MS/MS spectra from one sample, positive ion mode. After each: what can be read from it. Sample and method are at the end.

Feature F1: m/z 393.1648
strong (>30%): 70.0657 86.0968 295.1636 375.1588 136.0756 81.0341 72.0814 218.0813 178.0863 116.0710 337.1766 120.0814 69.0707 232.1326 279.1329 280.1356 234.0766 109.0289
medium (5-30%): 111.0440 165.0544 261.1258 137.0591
Ion formula probably C19H25N2O7+. Another ion of the same compound would help confirm this. Retention time: 570 s.
Peak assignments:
69.0707: C5H9+
70.0657: C4H8N+
72.0814: C4H10N+
81.0341: C5H5O+
86.0968: C5H12N+
109.0289: C6H5O2+
111.0440: C6H7O2+
116.0710: C5H10NO2+
120.0814: C8H10N+
136.0756: C8H10NO+
165.0544: C9H9O3+
178.0863: C10H12NO2+
218.0813: C12H12NO3+
234.0766: C12H12NO4+
337.1766: C17H25N2O5+

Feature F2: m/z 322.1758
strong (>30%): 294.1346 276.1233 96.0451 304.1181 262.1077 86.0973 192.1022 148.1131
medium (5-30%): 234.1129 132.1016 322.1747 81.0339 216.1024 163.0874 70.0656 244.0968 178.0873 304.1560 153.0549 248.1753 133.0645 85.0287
Ion formula probably C16H24N3O4+. Retention time: 570 s.
Peak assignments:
70.0656: C4H8N+
81.0339: C5H5O+
85.0287: C4H5O2+
86.0973: C5H12N+
96.0451: C5H6NO+
132.1016: C6H14NO2+
133.0645: C9H9O+
148.1131: C10H14N+
153.0549: C8H9O3+
163.0874: C9H11N2O+
178.0873: C10H12NO2+
192.1022: C11H14NO2+
216.1024: C13H14NO2+
234.1129: C13H16NO3+
262.1077: C14H16NO4+
322.1747: C16H24N3O4+ precursor

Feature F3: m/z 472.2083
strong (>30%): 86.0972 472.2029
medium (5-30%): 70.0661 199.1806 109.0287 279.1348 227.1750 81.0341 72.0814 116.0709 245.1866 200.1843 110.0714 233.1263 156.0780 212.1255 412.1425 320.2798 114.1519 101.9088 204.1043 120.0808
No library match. Formula: undetermined. Low-mass fragments fit 116.0709 C5H10NO2+, 110.0714 C5H8N3+, 109.0287 C6H5O2+, 86.0972 C5H12N+, 81.0341 C5H5O+, 72.0814 C4H10N+. Often a marker: 86.0972 (leucine or isoleucine immonium); isomers are possible. Retention time: 571 s.

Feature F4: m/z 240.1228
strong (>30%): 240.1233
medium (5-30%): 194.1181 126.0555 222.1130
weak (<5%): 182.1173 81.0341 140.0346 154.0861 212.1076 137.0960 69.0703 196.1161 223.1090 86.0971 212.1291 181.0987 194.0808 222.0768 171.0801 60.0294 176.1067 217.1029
Ion C12H18NO4+, likely [M+H]+ of C12H17NO4; structure open. Retention time: 571 s.
Peak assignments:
69.0703: C5H9+
81.0341: C5H5O+
86.0971: C5H12N+
126.0555: C6H8NO2+
137.0960: C9H13O+
140.0346: C6H6NO3+
154.0861: C8H12NO2+
194.1181: C11H16NO2+
212.1291: C11H18NO3+
222.1130: C12H16NO3+
240.1233: C12H18NO4+ precursor

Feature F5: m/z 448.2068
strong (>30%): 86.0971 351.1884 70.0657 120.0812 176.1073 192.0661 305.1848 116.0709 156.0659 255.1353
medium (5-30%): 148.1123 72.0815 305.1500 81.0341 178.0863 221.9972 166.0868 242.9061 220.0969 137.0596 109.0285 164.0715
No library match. Formula: undetermined. Low-mass fragments fit 156.0659 C7H10NO3+, 148.1123 C10H14N+, 120.0812 C8H10N+, 116.0709 C5H10NO2+, 109.0285 C6H5O2+, 86.0971 C5H12N+, 81.0341 C5H5O+, 72.0815 C4H10N+, 70.0657 C4H8N+. Often a marker: 120.0812 (phenylalanine immonium), 86.0971 (leucine or isoleucine immonium), 70.0657 (proline immonium); isomers are possible. Retention time: 571 s.

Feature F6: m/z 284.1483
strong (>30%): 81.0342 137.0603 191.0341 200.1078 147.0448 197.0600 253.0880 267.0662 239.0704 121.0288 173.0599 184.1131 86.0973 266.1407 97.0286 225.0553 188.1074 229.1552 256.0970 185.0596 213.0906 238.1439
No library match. Formula: undetermined. Losses from the precursor: CH2O2 to 238.1439. Low-mass fragments fit 137.0603 C8H9O2+, 97.0286 C5H5O2+, 86.0973 C5H12N+, 81.0342 C5H5O+. Often a marker: 86.0973 (leucine or isoleucine immonium); isomers are possible. Retention time: 572 s.

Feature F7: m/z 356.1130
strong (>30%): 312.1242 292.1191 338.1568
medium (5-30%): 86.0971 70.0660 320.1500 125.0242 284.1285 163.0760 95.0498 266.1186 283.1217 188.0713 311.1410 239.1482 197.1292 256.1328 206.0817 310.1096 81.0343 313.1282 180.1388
Ion formula probably C19H18NO6+. Retention time: 572 s.
Peak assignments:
70.0660: C4H8N+
81.0343: C5H5O+
95.0498: C6H7O+
125.0242: C6H5O3+
163.0760: C10H11O2+
188.0713: C11H10NO2+
206.0817: C11H12NO3+
266.1186: C17H16NO2+
283.1217: C17H17NO3+•
284.1285: C17H18NO3+
310.1096: C18H16NO4+
312.1242: C18H18NO4+

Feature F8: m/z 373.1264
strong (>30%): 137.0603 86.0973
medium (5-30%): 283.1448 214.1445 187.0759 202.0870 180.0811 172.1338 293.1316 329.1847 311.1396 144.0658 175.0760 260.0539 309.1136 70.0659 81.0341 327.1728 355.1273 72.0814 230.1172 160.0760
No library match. Formula: undetermined. Low-mass fragments fit 172.1338 C9H18NO2+, 160.0760 C10H10NO+, 144.0658 C6H10NO3+, 86.0973 C5H12N+, 81.0341 C5H5O+, 72.0814 C4H10N+, 70.0659 C4H8N+. Often a marker: 86.0973 (leucine or isoleucine immonium); isomers are possible. Retention time: 573 s.

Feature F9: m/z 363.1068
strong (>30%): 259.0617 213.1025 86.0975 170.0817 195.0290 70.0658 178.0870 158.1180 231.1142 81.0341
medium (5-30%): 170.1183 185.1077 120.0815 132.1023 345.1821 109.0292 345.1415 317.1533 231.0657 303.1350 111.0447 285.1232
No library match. Formula: undetermined. Losses from the precursor: C5H8O4 to 231.0657. Low-mass fragments fit 170.1183 C9H16NO2+, 170.0817 C8H12NO3+, 158.1180 C8H16NO2+, 132.1023 C6H14NO2+, 120.0815 C8H10N+, 111.0447 C6H7O2+, 109.0292 C6H5O2+, 81.0341 C5H5O+, 70.0658 C4H8N+. Often a marker: 120.0815 (phenylalanine immonium), 70.0658 (proline immonium); isomers are possible. Retention time: 574 s.

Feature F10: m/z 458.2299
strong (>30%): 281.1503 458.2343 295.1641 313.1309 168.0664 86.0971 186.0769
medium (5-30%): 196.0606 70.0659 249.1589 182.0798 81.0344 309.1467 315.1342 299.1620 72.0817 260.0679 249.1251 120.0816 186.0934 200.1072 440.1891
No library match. Formula: undetermined. Low-mass fragments fit 168.0664 C8H10NO3+, 120.0816 C8H10N+, 86.0971 C5H12N+, 70.0659 C4H8N+. Often a marker: 86.0971 (leucine or isoleucine immonium), 70.0659 (proline immonium); isomers are possible. Retention time: 575 s.

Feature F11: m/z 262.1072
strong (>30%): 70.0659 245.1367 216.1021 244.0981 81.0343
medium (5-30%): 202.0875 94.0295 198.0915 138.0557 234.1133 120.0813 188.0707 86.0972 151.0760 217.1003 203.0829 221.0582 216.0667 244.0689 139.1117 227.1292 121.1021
Ion C14H16NO4+, likely [M+H]+ of C14H15NO4; structure open. Retention time: 575 s.
Peak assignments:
70.0659: C4H8N+
81.0343: C5H5O+
94.0295: C5H4NO+
120.0813: C8H10N+
121.1021: C9H13+
138.0557: C7H8NO2+
151.0760: C9H11O2+
188.0707: C11H10NO2+
198.0915: C13H12NO+
202.0875: C12H12NO2+
216.0667: C12H10NO3+
216.1021: C13H14NO2+
234.1133: C13H16NO3+
244.0981: C14H14NO3+
Chance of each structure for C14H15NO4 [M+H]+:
2-(furan-2-ylmethylamino)-3-(4-hydroxyphenyl)propanoic acid, O=C(O)C(Cc1ccc(O)cc1)NCc1ccco1 (0.19)
O=Cc1ccc(CO)n1CCc1ccc(O)c(O)c1 (0.05)
not listed (0.76)

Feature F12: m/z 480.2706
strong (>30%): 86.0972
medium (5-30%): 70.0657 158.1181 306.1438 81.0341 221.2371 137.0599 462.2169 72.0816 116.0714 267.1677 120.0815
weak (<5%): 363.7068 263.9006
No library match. Tentative formulas, best first: C24H38N3O7+ (score 0.15, explains 73%). Low-mass fragments fit 158.1181 C8H16NO2+, 120.0815 C8H10N+, 116.0714 C5H10NO2+, 86.0972 C5H12N+, 81.0341 C5H5O+, 72.0816 C4H10N+, 70.0657 C4H8N+. Often a marker: 86.0972 (leucine or isoleucine immonium), 70.0657 (proline immonium); isomers are possible. Retention time: 575 s.

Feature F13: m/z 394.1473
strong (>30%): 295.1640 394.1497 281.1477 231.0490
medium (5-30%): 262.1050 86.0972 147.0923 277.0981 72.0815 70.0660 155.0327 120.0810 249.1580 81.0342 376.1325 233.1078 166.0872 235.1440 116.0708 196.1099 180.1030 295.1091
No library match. Tentative formulas, best first: C17H25NNaO8+ (score 0.12, explains 75%). Low-mass fragments fit 166.0872 C9H12NO2+, 147.0923 C9H11N2+, 120.0810 C8H10N+, 116.0708 C5H10NO2+, 86.0972 C5H12N+, 81.0342 C5H5O+, 72.0815 C4H10N+. Often a marker: 86.0972 (leucine or isoleucine immonium); isomers are possible. Retention time: 577 s.

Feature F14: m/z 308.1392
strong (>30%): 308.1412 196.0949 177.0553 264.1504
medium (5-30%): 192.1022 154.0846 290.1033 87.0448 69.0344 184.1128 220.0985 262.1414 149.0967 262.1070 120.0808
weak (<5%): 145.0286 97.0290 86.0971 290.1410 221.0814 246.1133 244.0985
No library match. Formula: undetermined. Losses from the precursor: CO2 to 264.1504. Low-mass fragments fit 149.0967 C10H13O+, 120.0808 C8H10N+, 97.0290 C5H5O2+, 87.0448 C4H7O2+, 86.0971 C5H12N+. Retention time: 578 s.

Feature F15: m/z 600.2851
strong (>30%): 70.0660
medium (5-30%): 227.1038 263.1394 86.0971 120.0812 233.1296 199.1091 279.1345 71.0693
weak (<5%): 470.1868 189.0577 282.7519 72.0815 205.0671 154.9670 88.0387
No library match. Formula: undetermined. Low-mass fragments fit 120.0812 C8H10N+, 86.0971 C5H12N+, 70.0660 C4H8N+. Often a marker: 86.0971 (leucine or isoleucine immonium), 70.0660 (proline immonium); isomers are possible. Retention time: 579 s.

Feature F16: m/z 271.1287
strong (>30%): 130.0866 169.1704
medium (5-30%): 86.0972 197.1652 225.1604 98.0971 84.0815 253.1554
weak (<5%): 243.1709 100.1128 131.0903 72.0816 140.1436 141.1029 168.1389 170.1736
Ion formula probably C12H19N2O5+. Retention time: 579 s.
Peak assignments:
84.0815: C5H10N+
86.0972: C5H12N+
98.0971: C6H12N+
130.0866: C6H12NO2+

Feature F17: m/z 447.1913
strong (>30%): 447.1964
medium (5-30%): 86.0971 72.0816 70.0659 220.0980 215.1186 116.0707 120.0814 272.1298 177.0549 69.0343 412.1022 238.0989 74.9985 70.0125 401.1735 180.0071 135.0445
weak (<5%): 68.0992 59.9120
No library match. Tentative formulas, best first: C26H27N2O5+ (score 0.60, explains 67%). The first would be C26H26N2O5 as [M+H]+. Under C26H27N2O5+: assigned ions: 272.1298 C16H18NO3+, 220.0980 C12H14NO3+, 215.1186 C13H15N2O+, 177.0549 C10H9O3+, 135.0445 C8H7O2+, 120.0814 C8H10N+, 116.0707 C5H10NO2+, 86.0971 C5H12N+, 72.0816 C4H10N+, 70.0659 C4H8N+, 69.0343 C4H5O+. Retention time: 581 s.

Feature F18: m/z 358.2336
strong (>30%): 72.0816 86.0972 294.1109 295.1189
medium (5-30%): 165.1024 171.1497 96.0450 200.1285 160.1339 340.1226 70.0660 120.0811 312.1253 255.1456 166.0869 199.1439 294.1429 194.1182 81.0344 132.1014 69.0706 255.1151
Ion formula probably C17H32N3O5+. Retention time: 581 s.
Peak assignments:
69.0706: C5H9+
70.0660: C4H8N+
72.0816: C4H10N+
81.0344: C5H5O+
86.0972: C5H12N+
96.0450: C5H6NO+
120.0811: C8H10N+
160.1339: C8H18NO2+
165.1024: C9H13N2O+
166.0869: C9H12NO2+
171.1497: C9H19N2O+
194.1182: C11H16NO2+
200.1285: C10H18NO3+

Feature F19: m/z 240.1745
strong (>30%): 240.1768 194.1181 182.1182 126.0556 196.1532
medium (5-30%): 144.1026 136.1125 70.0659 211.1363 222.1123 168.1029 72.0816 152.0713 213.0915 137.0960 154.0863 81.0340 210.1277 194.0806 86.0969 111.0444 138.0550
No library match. Formula: undetermined. Low-mass fragments fit 136.1125 C9H14N+, 86.0969 C5H12N+, 72.0816 C4H10N+, 70.0659 C4H8N+. Often a marker: 70.0659 (proline immonium); isomers are possible. Retention time: 583 s.

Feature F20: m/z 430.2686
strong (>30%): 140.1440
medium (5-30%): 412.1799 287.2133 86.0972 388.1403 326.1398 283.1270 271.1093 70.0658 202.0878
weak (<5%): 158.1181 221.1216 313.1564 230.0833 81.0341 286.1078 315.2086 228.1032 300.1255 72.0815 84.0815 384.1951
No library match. Formula: undetermined. Low-mass fragments fit 140.1440 C9H18N+, 86.0972 C5H12N+, 70.0658 C4H8N+. Often a marker: 86.0972 (leucine or isoleucine immonium); isomers are possible. Retention time: 583 s.

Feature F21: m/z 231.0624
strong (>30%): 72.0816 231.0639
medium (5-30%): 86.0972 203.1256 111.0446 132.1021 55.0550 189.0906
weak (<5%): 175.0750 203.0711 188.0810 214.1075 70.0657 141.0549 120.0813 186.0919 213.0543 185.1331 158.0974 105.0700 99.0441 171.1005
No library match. Formula: undetermined. Low-mass fragments fit 111.0446 C6H7O2+, 72.0816 C4H10N+, 55.0550 C4H7+. Retention time: 584 s.

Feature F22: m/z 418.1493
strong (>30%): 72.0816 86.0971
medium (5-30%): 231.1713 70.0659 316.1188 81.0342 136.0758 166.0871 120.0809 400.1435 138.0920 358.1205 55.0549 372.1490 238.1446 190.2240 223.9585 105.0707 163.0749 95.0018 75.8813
Ion formula probably C21H24NO8+. Retention time: 584 s.
Peak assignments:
55.0549: C4H7+
70.0659: C4H8N+
72.0816: C4H10N+
81.0342: C5H5O+
86.0971: C5H12N+
105.0707: C8H9+
120.0809: C8H10N+
136.0758: C8H10NO+
138.0920: C8H12NO+
166.0871: C9H12NO2+
238.1446: C13H20NO3+
316.1188: C17H18NO5+

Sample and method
Source given for the study: cereal vinegar sediment (food)
Mass spectrometer: Q Exactive HF-X
Material: cereal vinegar sediment
Extract: 80% methanol
Method: positive mode, HSS T3, Q Exactive HF-X
Title: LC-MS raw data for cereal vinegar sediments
Tags: cereal vinegar sediment, LC-MS
Accession: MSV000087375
